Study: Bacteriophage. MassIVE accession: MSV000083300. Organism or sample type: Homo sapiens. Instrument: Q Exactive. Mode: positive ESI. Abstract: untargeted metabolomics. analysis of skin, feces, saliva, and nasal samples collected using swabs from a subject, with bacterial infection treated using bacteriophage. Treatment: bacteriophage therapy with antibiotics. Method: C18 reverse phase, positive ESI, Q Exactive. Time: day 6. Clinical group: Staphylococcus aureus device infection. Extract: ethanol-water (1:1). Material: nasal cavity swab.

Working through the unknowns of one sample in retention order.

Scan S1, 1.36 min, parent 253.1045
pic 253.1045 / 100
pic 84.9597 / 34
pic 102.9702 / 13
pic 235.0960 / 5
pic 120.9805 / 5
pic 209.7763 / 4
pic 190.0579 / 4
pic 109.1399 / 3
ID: Reads as inorganic or metal-containing ion. Estimated probability 0.80.

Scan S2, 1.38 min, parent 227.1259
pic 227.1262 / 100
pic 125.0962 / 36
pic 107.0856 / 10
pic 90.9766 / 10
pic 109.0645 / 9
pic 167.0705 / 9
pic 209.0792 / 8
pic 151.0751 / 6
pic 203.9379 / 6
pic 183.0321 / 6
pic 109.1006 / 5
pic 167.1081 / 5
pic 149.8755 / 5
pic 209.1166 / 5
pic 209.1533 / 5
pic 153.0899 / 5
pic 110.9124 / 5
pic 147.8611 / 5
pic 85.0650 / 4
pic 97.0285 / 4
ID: Precursor loses H2O to 209.1166. Low-mass fragments fit 167.0705 C9H11O3+, 109.1006 C8H13+, 109.0645 C7H9O+, 107.0856 C8H11+, 85.0650 C5H9O+.

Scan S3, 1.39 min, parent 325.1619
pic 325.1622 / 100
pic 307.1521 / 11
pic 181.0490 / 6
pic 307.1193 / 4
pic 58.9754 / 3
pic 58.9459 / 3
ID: Tentative composition C15H26NaO6+.

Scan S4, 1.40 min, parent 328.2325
pic 89.0597 / 100 [C4H9O2+]
pic 283.1749 / 90 [C12H27O7+ loss of C2H7N]
pic 133.0858 / 67 [C6H13O3+]
pic 177.1119 / 21 [C8H17O4+]
pic 328.2325 / 7 [C14H34NO7+ precursor]
pic 195.1224 / 6 [C8H19O5+]
ID: Tentatively CCOCCOCCOCCOCCOCCOCCO (C14H30O7, [M+NH4]+). Estimated probability 0.63.
Chance of each structure for C14H30O7 [M+NH4]+: CCOCCOCCOCCOCCOCCOCCO 63%; not listed 37%

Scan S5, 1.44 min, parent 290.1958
pic 139.0389 / 100 [C7H7O3+]
pic 123.0439 / 51 [C7H7O2+]
pic 147.0441 / 19 [C9H7O2+]
pic 165.0545 / 19
pic 207.0651 / 10
pic 161.0601 / 5
ID: Tentative composition C14H28NO5+. The call may need more than this one scan. Estimated probability 0.61.

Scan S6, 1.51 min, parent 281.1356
pic 89.0597 / 100 [C4H9O2+]
pic 133.0858 / 39 [C6H13O3+]
pic 177.1122 / 7 [C8H17O4+]
ID: Tentative composition C13H22NaO5+. This ion alone may not settle the call. Estimated probability 0.73.

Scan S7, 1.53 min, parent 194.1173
pic 194.1174 / 100 [C11H16NO2+ precursor]
pic 135.0439 / 53 [C8H7O2+ loss of C3H9N]
pic 58.0655 / 13 [C3H8N+]
pic 188.9239 / 2
ID: Likely formula C11H16NO2 ([M]+, ion C11H16NO2+). Estimated probability 0.88.
Chance of each structure for C11H16NO2 [M]+: (4-carboxyphenyl)methyl-trimethylazanium, C[N+](C)(C)Cc1ccc(C(=O)O)cc1 52%; (3-carboxyphenyl)methyl-trimethylazanium, C[N+](C)(C)Cc1cccc(C(=O)O)c1 6%; not listed 42%

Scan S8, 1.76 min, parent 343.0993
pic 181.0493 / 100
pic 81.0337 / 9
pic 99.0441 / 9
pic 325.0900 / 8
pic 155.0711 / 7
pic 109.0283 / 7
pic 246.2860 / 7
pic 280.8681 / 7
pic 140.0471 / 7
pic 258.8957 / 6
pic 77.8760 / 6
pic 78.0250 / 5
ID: Candidate ion formulas, none certain: C13H20NaO9+ (61% of fragment height); C19H19O4S+ (61% of fragment height). If right, neutral C13H20O9, [M+Na]+. Under C13H20NaO9+: fragments: 325.0900 C13H18NaO8+, 181.0493 C9H9O4+, 155.0711 C8H11O3+, 109.0283 C6H5O2+, 99.0441 C5H7O2+, 81.0337 C5H5O+.

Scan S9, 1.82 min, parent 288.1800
pic 139.0388 / 100 [C7H7O3+]
pic 123.0436 / 38 [C7H7O2+]
pic 147.0438 / 21 [C9H7O2+]
pic 165.0546 / 12
pic 92.9169 / 6
pic 249.0247 / 6
pic 242.0057 / 6
pic 73.0696 / 6
pic 77.8802 / 5
ID: Likely formula C14H22O5 ([M+NH4]+, ion C14H26NO5+). Estimated probability 0.76.

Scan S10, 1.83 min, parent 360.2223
pic 87.0441 / 100 [C4H7O2+]
pic 131.0702 / 24 [C6H11O3+]
pic 219.1224 / 10
pic 89.0597 / 9 [C4H9O2+]
pic 113.0595 / 6 [C6H9O2+]
pic 175.0963 / 4 [C8H15O4+]
ID: Tentative composition C14H34NO9+. This ion alone may not settle the call. Estimated probability 0.89.

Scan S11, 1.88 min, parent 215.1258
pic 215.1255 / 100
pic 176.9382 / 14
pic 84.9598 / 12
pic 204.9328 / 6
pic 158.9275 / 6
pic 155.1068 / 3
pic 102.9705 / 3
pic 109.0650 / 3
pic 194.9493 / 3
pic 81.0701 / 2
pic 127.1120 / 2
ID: Reads as inorganic or metal-containing ion. Estimated probability 0.80.

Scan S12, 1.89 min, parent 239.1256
pic 239.1257 / 100 [C11H20NaO4+ precursor]
pic 89.0598 / 17 [C4H9O2+]
pic 221.1161 / 12
pic 133.0858 / 5 [C6H13O3+]
pic 99.0442 / 3 [C5H7O2+]
pic 181.0487 / 2
pic 221.0798 / 2
pic 133.1016 / 2 [C10H13+]
pic 71.0497 / 2 [C4H7O+]
pic 179.1060 / 2 [C11H15O2+ loss of H5NaO2]
pic 140.0467 / 2
pic 123.0425 / 2 [C5H8NaO2+]
pic 97.0646 / 2 [C6H9O+]
pic 137.0960 / 1 [C9H13O+]
pic 107.0855 / 1 [C8H11+]
pic 111.0801 / 1 [C7H11O+]
pic 95.0493 / 1 [C6H7O+]
pic 81.0699 / 1 [C6H9+]
pic 135.0805 / 1 [C9H11O+]
pic 155.0704 / 1 [C8H11O3+ loss of C3H9NaO]
pic 109.1012 / 1 [C8H13+]
pic 109.0648 / 1 [C7H9O+]
pic 144.1224 / 1
pic 105.1189 / 1
pic 70.9243 / 1
pic 117.0483 / 1
pic 62.9738 / 1
pic 63.9515 / 1
pic 108.1284 / 1
pic 69.0341 / 1 [C4H5O+]
pic 54.9985 / 1
ID: Likely formula C11H20O4 ([M+Na]+, ion C11H20NaO4+). This scan alone may not settle the call. Estimated probability 0.91.

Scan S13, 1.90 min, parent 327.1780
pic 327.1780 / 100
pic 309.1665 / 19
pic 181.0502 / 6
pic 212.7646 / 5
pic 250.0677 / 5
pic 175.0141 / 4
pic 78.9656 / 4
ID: Tentative composition C15H28NaO6+. This scan alone may not settle the call.

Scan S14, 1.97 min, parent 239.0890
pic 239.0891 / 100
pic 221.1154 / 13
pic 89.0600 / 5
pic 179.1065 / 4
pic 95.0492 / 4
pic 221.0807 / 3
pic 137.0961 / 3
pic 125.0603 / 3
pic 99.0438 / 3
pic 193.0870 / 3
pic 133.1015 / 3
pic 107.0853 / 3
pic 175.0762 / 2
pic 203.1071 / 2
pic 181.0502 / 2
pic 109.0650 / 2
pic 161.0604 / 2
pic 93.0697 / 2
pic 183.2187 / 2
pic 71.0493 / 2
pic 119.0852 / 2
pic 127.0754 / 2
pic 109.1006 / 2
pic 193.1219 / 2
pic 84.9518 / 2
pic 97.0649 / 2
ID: Tentative composition C10H16NaO5+. This scan alone may not settle the call.

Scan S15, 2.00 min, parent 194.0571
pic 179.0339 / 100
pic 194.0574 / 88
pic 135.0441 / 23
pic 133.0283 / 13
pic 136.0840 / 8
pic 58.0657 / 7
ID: Likely calcium adduct ion: CaC4H14N2O4+. Estimated probability 0.63.
